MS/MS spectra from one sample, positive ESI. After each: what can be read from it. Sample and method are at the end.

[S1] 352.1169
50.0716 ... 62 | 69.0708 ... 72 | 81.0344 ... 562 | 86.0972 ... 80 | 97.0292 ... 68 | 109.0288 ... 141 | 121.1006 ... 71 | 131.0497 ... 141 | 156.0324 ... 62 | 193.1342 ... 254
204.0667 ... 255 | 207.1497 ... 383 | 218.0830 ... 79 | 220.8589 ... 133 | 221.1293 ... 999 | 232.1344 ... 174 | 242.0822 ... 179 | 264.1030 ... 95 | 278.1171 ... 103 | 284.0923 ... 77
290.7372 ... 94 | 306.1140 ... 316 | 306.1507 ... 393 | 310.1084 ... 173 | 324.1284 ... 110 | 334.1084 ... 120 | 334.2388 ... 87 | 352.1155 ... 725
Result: Tentative composition C20H18NO5+. This scan alone may not settle the call. Eluted at 12.2 min.

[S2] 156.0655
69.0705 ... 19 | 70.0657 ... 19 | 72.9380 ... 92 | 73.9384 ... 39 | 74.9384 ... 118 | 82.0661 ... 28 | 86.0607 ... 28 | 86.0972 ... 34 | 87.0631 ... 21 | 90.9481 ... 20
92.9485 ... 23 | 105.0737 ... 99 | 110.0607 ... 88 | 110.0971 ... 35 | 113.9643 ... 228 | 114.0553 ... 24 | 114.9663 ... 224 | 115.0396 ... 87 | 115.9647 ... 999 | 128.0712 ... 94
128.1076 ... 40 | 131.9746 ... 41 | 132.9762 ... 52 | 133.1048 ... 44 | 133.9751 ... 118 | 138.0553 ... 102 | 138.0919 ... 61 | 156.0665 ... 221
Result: Tentative composition C7H10NO3+. This spectrum alone may not be enough to confirm it. Much of the strong signal is not assigned to this ion. Eluted at 12.1 min.

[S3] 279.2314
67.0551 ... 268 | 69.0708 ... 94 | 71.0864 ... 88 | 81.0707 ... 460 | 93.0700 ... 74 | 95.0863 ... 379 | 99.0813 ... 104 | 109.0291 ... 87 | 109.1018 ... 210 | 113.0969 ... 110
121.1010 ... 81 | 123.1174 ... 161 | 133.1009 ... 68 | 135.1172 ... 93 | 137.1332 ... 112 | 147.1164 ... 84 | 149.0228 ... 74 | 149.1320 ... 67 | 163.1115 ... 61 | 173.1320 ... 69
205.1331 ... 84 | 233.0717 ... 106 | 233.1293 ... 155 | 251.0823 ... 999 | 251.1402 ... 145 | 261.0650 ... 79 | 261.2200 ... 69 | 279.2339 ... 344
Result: Ion formula C18H31O2+; adduct and structure open. (p = 1.00). Eluted at 12.2 min.

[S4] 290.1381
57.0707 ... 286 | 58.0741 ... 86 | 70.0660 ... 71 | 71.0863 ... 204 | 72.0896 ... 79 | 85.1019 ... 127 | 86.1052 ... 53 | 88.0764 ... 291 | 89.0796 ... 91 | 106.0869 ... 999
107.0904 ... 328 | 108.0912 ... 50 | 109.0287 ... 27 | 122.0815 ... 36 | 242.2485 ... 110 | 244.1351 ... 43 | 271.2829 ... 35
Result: Tentative composition C16H20NO4+. (p = 0.64). Eluted at 12.2 min.

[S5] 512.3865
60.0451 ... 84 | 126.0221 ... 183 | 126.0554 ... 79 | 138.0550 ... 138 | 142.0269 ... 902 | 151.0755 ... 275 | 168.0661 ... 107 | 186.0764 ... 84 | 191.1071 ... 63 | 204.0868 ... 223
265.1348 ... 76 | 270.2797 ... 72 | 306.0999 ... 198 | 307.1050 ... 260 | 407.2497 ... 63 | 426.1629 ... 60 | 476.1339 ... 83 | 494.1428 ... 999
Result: Small ions: 168.0661 C8H10NO3+, 126.0554 C6H8NO2+, 60.0451 C2H6NO+. Eluted at 12.2 min.

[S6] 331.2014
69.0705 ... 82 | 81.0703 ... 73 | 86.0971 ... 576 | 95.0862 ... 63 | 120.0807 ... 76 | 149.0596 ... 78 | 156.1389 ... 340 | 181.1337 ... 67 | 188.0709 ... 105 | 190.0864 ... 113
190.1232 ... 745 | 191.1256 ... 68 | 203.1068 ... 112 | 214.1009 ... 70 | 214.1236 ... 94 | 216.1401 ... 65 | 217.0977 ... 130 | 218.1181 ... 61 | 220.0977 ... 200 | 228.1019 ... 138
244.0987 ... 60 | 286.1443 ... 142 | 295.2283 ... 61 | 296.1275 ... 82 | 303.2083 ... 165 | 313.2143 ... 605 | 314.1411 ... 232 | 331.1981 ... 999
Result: Neutral losses: CO to 303.2083, C2H7N to 286.1443. Small ions: 156.1389 C9H18NO+, 86.0971 C5H12N+, 69.0705 C5H9+. Commonly read as 86.0971 (leucine or isoleucine immonium), though other structures fit. Eluted at 12.2 min.

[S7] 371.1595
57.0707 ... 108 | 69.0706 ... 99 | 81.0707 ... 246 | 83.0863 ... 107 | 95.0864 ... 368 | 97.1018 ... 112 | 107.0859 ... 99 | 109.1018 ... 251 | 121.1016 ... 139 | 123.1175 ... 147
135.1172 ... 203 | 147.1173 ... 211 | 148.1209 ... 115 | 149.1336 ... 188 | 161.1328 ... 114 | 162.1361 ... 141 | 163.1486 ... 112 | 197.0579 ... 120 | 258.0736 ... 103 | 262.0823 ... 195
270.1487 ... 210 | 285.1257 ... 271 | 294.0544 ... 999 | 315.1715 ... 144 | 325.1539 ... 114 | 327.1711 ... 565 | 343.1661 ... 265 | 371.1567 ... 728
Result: Neutral losses: CO to 343.1661, CO2 to 327.1711. Small ions: 109.1018 C8H13+, 95.0864 C7H11+, 81.0707 C6H9+. Eluted at 12.1 min.

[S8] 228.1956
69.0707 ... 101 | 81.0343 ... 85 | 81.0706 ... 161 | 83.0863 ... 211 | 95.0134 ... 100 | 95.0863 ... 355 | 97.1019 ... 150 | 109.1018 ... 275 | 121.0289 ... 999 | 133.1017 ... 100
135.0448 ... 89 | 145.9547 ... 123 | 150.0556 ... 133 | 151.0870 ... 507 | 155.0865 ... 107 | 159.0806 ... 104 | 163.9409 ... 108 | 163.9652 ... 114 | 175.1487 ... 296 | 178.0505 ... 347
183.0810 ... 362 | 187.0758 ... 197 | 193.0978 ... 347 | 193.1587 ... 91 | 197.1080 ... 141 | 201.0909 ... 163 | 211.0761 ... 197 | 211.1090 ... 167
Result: Ion formula C13H26NO2+; adduct and structure open. Eluted at 12.2 min.

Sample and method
Source given for the study: cereal vinegar sediment (food)
MS platform: Q Exactive HF-X
Study design: Untargeted LC-MS/MS profiling of the metabolite composition of cereal vinegar sediment, a precipitate from traditional grain vinegar. Runs are replicate extracts of the same sediment in positive mode; the hepatoprotective mouse study is not part of these runs.
Method: positive mode, HSS T3, Q Exactive HF-X
Extract: 80% methanol
Material: cereal vinegar sediment
Data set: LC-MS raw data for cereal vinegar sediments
